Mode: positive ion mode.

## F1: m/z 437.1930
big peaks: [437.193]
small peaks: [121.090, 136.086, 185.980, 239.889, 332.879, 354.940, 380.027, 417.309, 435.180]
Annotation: Tentative composition C24H30NaO6+. Another ion of the same compound would help confirm this. Observed at 370 s.

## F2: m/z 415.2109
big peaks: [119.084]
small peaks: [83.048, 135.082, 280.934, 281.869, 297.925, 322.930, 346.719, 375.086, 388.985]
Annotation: Likely formula C24H30O6 ([M+H]+, ion C24H31O6+). Estimated probability 0.75. Observed at 370 s.
Fragment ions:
- 83.048 C5H7O+
- 119.084 C9H11+

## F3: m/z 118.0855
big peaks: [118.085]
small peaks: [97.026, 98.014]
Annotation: Tentative composition C5H12NO2+. A better scan would help confirm this. Observed at 383 s.

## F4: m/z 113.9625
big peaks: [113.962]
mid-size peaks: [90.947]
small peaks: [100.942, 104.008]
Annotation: Reads as inorganic or metal-containing ion. A better scan would help confirm this. Estimated probability 0.65. Observed at 395 s.

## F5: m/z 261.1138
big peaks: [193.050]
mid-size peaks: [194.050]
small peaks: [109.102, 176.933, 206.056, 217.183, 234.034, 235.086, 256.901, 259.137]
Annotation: Likely formula C15H16O4 ([M+H]+, ion C15H17O4+). A better scan would help confirm this. Estimated probability 0.84. Observed at 397 s.
Fragment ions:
- 109.102 C8H13+ (C7H4O4 lost)
- 193.050 C10H9O4+ (C5H8 lost)

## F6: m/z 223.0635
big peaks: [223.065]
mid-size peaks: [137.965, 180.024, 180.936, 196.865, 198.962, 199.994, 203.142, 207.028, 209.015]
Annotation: Reads as siloxane background ion. A better scan would help confirm this. Estimated probability 0.93. Observed at 398 s.

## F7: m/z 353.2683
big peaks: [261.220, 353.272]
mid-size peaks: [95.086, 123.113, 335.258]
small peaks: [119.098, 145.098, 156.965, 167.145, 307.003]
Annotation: Mass differences fit H2O to 335.258. Formula candidates: C21H37O4+, score 0.66. The first would be C21H36O4 as [M+H]+. Under C21H37O4+: peaks explained: 335.258 C21H35O3+, 261.220 C18H29O+, 95.086 C7H11+. Observed at 423 s.

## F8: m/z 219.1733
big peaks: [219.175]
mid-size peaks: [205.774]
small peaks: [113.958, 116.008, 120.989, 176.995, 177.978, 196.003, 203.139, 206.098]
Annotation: Tentative composition C15H23O+. A better scan would help confirm this. Observed at 457 s.

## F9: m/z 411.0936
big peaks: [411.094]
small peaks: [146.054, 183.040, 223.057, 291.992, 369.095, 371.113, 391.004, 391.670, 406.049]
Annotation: Tentative composition C22H16N2NaO5+. A better scan would help confirm this. Observed at 482 s.

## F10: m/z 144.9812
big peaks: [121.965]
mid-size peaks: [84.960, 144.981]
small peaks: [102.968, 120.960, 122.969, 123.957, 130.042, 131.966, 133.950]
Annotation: Reads as inorganic or metal-containing ion. Estimated probability 0.80. Observed at 492 s.

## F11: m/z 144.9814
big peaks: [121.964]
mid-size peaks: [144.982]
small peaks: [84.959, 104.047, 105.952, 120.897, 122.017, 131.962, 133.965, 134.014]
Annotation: Reads as inorganic or metal-containing ion. Estimated probability 0.80. Observed at 537 s.

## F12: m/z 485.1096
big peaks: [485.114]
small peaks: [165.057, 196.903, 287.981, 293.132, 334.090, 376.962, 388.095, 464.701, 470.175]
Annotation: Tentative composition C23H21F3N2NaO3S+. Another ion of the same compound would help confirm this. Observed at 555 s.

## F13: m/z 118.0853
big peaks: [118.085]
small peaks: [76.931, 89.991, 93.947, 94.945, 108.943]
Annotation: Tentative composition C5H12NO2+. A better scan would help confirm this. Observed at 580 s.

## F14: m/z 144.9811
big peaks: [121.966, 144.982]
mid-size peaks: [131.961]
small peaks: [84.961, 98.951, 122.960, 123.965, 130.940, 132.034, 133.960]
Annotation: Reads as inorganic or metal-containing ion. Estimated probability 0.80. Observed at 580 s.

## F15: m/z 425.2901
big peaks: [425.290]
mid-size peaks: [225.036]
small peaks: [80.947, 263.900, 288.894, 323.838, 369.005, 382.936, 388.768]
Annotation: Tentative composition C22H42NaO6+. Another ion of the same compound would help confirm this. Observed at 591 s.

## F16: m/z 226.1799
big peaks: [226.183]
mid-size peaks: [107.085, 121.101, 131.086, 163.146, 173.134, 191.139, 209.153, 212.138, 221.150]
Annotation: Mass differences fit NH3 to 209.153. Observed at 605 s.

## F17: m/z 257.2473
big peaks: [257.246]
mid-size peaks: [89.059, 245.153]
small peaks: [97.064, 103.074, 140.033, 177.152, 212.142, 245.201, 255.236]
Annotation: Tentative composition C16H33O2+. Observed at 609 s.

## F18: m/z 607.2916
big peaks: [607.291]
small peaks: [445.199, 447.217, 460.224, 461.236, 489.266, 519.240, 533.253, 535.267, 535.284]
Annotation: Tentative composition C36H39N4O5+. Class: Tetrapyrroles and derivatives. Estimated probability 0.55. Observed at 620 s.
Fragment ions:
- 461.236 C30H29N4O+ (C6H10O4 lost)
- 519.240 C32H31N4O3+ (C4H8O2 lost)
- 533.253 C33H33N4O3+ (C3H6O2 lost)
- 535.267 C33H35N4O3+ (C3H4O2 lost)
- 607.291 precursor
Ranked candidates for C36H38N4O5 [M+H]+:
- C=Cc1c(C)c2cc3[nH]c(c(C)c3C=C)c(=O)c3nc(cc4[nH]c(cc1[nH]2)c(C)c4CCC(=O)OC)C(CCC(=O)OC)=C3C: 0.19
- C=CC1=C(C)C2=NC1=CC1=NC(=CC3=NC(=Cc4[nH]c(c(=C(C)O)c4C)=C2)C(C)=C3CCC(=O)OC)C(CCC(=O)OC)=C1C: 0.10
- C=Cc1c(C)c2cc3nc(cc4[nH]c(cc5nc(cc1[nH]2)C1(C)OC51C=C)c(C)c4CCC(=O)OC)C(CCC(=O)OC)=C3C: 0.08
- C=CC1=C(C)C2=NC1=Cc1[nH]c(c(=C(C)O)c1C)=CC1=NC(=CC3=NC(=C2)C(C)=C3CCC(=O)OC)C(CCC(=O)OC)=C1C: 0.07
- C=CC1=C(C)C2=NC1=CC1=C(O)C(C)(C=C)C(=CC3=NC(=CC4=NC(=C2)C(C)=C4CCC(=O)OC)C(CCC(=O)OC)=C3C)N1: 0.05
- none of these: 0.51

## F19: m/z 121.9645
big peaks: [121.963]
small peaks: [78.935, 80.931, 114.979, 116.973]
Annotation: Reads as inorganic or metal-containing ion. Estimated probability 0.80. Observed at 630 s.

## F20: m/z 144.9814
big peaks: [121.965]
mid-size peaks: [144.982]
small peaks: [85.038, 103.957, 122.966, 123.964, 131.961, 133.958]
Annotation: Reads as inorganic or metal-containing ion. Estimated probability 0.80. Observed at 633 s.

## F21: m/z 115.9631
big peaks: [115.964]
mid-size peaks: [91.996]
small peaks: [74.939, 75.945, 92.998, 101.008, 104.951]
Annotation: Reads as inorganic or metal-containing ion. A better scan would help confirm this. Estimated probability 0.73. Observed at 661 s.

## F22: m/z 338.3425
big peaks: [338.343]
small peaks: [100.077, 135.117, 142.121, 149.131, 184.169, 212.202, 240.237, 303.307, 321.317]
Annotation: Composition C22H44NO+; not identified further. A better scan would help confirm this. Observed at 683 s.

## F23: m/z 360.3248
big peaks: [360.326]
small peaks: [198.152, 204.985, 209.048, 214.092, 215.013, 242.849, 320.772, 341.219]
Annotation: Composition C22H43NNaO+; not identified further. Another ion of the same compound would help confirm this. Observed at 685 s.

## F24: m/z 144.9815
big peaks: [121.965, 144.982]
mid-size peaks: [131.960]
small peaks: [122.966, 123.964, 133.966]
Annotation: Reads as inorganic or metal-containing ion. Estimated probability 0.80. Observed at 686 s.

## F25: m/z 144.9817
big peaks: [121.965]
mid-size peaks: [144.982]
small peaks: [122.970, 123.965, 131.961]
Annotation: Reads as inorganic or metal-containing ion. Estimated probability 0.80. Observed at 722 s.

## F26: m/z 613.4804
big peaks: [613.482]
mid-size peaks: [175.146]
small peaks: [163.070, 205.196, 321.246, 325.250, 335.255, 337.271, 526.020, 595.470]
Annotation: Likely formula C39H64O5 ([M+H]+, ion C39H65O5+). Observed at 729 s.

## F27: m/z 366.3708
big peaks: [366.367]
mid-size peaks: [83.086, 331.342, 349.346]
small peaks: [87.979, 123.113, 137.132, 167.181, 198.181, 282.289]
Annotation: Unassigned. Observed at 736 s.

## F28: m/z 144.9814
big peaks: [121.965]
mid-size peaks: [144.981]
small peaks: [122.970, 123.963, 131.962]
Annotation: Reads as inorganic or metal-containing ion. Estimated probability 0.80. Observed at 750 s.

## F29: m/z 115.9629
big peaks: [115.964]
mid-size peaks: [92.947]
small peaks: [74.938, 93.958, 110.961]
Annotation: Reads as inorganic or metal-containing ion. Estimated probability 0.80. Observed at 754 s.

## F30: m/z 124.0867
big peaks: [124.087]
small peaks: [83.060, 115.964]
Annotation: Composition C6H10N3+; not identified further. A better scan would help confirm this. Estimated probability 0.91. Observed at 758 s.
Fragment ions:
- 83.060 C4H7N2+ (C2H3N lost)
- 124.087 precursor

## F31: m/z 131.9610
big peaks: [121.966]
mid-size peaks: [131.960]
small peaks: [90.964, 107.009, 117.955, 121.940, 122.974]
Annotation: Reads as inorganic or metal-containing ion. A better scan would help confirm this. Estimated probability 0.75. Observed at 765 s.

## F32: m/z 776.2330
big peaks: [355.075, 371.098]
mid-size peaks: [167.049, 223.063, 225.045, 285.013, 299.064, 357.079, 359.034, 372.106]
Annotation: Reads as siloxane background ion. A better scan would help confirm this. Estimated probability 0.93. Observed at 766 s.

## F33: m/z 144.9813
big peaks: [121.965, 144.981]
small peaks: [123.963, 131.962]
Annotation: Reads as inorganic or metal-containing ion. Estimated probability 0.80. Observed at 775 s.

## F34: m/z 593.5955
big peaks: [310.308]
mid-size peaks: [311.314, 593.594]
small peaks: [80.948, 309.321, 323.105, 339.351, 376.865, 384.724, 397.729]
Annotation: Tentative composition C38H77N2O2+. A better scan would help confirm this. Estimated probability 0.79. Observed at 785 s.
Fragment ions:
- 310.308 C20H40NO+
- 593.594 precursor
Ranked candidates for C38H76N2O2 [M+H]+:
- CCCCCCCCCCCCCCCCCC(=O)NCCNC(=O)CCCCCCCCCCCCCCCCC: 0.28
- CC(C)CCCCCCCCCCCCCCC(=O)NCCNC(=O)CCCCCCCCCCCCCCC(C)C: 0.11
- none of these: 0.61

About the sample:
Source: Citrus medica
Mass spectrometer: maXis 4G
Material: leaf
Extract: ethanol
Strain: Citron
Data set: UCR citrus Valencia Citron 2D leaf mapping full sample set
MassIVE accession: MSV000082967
